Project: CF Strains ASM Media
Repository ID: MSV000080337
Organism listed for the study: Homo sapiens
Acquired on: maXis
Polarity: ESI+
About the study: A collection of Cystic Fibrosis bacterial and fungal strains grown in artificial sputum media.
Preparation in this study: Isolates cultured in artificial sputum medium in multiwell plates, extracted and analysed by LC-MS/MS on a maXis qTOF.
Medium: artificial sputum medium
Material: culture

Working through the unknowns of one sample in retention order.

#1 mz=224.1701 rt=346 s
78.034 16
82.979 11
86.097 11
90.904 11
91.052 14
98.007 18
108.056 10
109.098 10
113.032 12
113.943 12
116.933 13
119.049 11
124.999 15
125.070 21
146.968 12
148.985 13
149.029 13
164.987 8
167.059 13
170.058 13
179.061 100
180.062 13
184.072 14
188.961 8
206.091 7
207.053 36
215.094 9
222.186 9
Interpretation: No confident formula. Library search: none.

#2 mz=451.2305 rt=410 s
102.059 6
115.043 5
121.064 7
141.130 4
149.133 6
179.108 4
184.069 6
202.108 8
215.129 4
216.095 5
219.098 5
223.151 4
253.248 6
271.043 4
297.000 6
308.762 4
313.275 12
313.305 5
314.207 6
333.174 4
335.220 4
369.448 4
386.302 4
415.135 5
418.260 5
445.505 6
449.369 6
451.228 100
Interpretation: Fragments with one fitting formula: 149.133 C11H17+. No confident formula. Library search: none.

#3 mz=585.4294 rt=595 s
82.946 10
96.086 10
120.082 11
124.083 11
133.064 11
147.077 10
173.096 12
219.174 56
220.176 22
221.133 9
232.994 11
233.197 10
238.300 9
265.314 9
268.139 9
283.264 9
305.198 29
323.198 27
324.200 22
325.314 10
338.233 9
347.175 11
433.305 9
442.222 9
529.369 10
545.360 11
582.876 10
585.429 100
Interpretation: Precursor loses C4H8 to 529.369. Fragments with one fitting formula: 120.082 C8H10N+. Commonly read as 120.082 (phenylalanine immonium), though other structures fit. No confident formula. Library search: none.

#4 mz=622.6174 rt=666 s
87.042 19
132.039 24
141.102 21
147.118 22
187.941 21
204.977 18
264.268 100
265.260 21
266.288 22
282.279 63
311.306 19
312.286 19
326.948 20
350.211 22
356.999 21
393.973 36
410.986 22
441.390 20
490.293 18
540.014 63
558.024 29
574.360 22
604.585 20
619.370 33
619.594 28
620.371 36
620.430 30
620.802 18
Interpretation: Ion formula probably C40H80NO3+. This scan alone may not settle the call.
